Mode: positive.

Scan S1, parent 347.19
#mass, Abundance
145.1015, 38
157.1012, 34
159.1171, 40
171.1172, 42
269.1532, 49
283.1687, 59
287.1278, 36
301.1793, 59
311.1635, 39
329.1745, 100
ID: Reads as calcium adduct ion (CaC16H34NO2Cl+). RT 472 s.

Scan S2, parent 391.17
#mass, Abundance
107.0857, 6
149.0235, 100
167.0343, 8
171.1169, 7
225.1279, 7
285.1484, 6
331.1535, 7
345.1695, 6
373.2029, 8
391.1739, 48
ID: Fragments with one fitting formula: 171.1169 C13H15+, 107.0857 C8H11+. RT 473 s.

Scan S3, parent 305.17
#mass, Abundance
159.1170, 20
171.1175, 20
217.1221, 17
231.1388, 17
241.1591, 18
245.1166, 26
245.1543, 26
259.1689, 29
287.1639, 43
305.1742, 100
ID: Reads as calcium adduct ion (CaC13H31NO2S+). RT 480 s.

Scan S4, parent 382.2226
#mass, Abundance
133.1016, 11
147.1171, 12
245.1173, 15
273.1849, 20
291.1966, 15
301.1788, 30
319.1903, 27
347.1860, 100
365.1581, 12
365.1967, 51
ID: Fragments with one fitting formula: 147.1171 C11H15+, 133.1016 C10H13+. RT 483 s.

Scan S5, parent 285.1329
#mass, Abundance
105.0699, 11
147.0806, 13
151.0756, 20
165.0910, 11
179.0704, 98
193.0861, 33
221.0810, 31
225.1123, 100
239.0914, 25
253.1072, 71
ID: Fragments with one fitting formula: 151.0756 C9H11O2+, 105.0699 C8H9+. RT 484 s.

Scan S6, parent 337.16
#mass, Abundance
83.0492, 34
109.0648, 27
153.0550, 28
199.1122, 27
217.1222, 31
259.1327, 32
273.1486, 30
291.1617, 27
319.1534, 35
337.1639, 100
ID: Reads as calcium adduct ion (CaC13H31NO4S+). RT 486 s.

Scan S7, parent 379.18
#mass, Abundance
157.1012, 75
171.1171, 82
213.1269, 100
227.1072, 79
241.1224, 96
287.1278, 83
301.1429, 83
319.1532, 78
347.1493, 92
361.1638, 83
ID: Reads as calcium adduct ion (CaC16H34NO4Cl+). RT 489 s.

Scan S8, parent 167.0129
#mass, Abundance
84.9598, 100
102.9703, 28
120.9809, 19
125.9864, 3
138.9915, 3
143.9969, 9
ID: Reads as inorganic or metal-containing ion. RT 493 s.

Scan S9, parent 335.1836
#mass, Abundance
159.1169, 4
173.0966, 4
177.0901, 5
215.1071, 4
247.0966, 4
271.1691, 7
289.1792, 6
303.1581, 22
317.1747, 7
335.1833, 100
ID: Fragments with one fitting formula: 159.1169 C12H15+. RT 494 s.

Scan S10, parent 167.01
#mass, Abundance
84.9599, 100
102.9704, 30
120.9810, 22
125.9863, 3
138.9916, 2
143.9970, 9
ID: Reads as calcium adduct ion (CaC3H8N2O2Na+). RT 499 s.

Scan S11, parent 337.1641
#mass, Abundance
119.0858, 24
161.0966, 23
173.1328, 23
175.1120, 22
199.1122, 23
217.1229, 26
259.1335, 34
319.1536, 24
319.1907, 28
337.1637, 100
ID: Fragments with one fitting formula: 173.1328 C13H17+, 119.0858 C9H11+. RT 500 s.

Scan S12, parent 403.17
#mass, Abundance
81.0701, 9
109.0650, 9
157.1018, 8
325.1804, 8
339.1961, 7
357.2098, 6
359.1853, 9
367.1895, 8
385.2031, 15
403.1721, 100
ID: Fragments with one fitting formula: 109.0650 C7H9O+, 81.0701 C6H9+. RT 501 s.

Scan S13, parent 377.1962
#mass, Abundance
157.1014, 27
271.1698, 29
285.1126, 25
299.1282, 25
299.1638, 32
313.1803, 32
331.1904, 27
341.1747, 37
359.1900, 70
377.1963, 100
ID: No annotation. RT 503 s.

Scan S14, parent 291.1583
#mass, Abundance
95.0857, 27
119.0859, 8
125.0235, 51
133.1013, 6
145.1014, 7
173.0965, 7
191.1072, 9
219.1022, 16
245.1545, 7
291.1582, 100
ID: Fragments with one fitting formula: 133.1013 C10H13+, 125.0235 C6H5O3+, 119.0859 C9H11+, 95.0857 C7H11+. RT 504 s.

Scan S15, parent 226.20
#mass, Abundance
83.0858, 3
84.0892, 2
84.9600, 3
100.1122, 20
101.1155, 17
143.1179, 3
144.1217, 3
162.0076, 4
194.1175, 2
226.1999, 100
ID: The ion is C13H25N2O+. The selected precursor is its M+1 isotope peak. RT 506 s.

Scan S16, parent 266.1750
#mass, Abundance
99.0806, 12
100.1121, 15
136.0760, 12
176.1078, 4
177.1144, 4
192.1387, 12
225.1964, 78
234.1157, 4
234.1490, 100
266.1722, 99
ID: Fragments with one fitting formula: 136.0760 C8H10NO+, 100.1121 C6H14N+, 99.0806 C6H11O+. RT 506 s.

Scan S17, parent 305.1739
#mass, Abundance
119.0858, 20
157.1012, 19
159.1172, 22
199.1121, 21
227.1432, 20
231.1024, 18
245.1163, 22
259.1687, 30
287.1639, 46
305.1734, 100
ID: Fragments with one fitting formula: 159.1172 C12H15+, 119.0858 C9H11+. RT 518 s.

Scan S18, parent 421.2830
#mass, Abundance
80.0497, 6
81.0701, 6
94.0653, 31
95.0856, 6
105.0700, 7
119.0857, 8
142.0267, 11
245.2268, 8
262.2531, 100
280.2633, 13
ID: Fragments with one fitting formula: 119.0857 C9H11+, 105.0700 C8H9+, 95.0856 C7H11+, 94.0653 C6H8N+, 81.0701 C6H9+, 80.0497 C5H6N+. RT 521 s.

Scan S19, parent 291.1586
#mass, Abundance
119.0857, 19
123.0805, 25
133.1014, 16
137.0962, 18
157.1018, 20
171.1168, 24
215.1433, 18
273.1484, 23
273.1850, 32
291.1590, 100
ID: Fragments with one fitting formula: 171.1168 C13H15+, 137.0962 C9H13O+, 133.1014 C10H13+, 123.0805 C8H11O+, 119.0857 C9H11+. RT 525 s.

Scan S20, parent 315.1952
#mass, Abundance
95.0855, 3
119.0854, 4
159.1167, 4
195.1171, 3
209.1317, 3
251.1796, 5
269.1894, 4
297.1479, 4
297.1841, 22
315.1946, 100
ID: Fragments with one fitting formula: 159.1167 C12H15+, 119.0854 C9H11+, 95.0855 C7H11+. RT 525 s.

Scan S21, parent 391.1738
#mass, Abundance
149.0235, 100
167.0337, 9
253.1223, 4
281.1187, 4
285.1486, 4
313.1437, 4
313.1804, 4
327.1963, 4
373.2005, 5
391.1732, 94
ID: No confident match or formula. RT 526 s.

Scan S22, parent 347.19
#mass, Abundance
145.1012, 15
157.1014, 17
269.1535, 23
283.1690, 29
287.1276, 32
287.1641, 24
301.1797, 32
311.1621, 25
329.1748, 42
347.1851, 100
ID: Reads as calcium adduct ion (CaC16H34NO2Cl+). RT 528 s.

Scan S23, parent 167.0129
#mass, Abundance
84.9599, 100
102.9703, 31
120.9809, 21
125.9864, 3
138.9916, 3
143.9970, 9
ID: Reads as inorganic or metal-containing ion. RT 531 s.

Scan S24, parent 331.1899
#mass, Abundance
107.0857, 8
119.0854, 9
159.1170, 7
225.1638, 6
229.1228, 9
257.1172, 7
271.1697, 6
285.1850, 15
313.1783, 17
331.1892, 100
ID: Fragments with one fitting formula: 159.1170 C12H15+, 119.0854 C9H11+, 107.0857 C8H11+. RT 540 s.

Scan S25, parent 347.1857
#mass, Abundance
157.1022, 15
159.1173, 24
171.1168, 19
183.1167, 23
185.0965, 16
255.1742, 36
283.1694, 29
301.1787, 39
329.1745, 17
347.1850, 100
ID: Fragments with one fitting formula: 171.1168 C13H15+, 159.1173 C12H15+. RT 545 s.

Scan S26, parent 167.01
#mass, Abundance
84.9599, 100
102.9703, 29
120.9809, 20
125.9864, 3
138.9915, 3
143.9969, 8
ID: Reads as calcium adduct ion (CaC3H8N2O2Na+). RT 547 s.

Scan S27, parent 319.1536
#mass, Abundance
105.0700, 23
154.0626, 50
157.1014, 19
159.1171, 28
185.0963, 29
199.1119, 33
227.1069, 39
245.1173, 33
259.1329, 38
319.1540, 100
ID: Fragments with one fitting formula: 159.1171 C12H15+, 105.0700 C8H9+. RT 548 s.

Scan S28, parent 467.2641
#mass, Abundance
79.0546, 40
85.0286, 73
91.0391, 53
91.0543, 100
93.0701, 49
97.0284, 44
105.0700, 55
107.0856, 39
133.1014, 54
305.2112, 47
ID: Fragments with one fitting formula: 133.1014 C10H13+, 107.0856 C8H11+, 105.0700 C8H9+, 97.0284 C5H5O2+, 93.0701 C7H9+, 91.0543 C7H7+, 91.0391 C3H7O3+, 85.0286 C4H5O2+, 79.0546 C6H7+. RT 549 s.

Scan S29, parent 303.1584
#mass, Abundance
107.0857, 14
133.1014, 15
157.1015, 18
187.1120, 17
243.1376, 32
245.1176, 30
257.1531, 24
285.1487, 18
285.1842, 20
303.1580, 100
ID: Fragments with one fitting formula: 133.1014 C10H13+, 107.0857 C8H11+. RT 559 s.

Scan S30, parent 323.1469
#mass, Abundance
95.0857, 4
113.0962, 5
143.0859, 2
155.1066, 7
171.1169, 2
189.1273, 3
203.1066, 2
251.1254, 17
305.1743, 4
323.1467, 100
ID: Fragments with one fitting formula: 171.1169 C13H15+, 155.1066 C9H15O2+, 143.0859 C11H11+, 113.0962 C7H13O+, 95.0857 C7H11+. RT 560 s.

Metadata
Source given for the study: environmental samples
Instrument: Q Exactive
Extract: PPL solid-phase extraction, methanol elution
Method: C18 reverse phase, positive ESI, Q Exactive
Material: seawater dissolved organic matter
Project: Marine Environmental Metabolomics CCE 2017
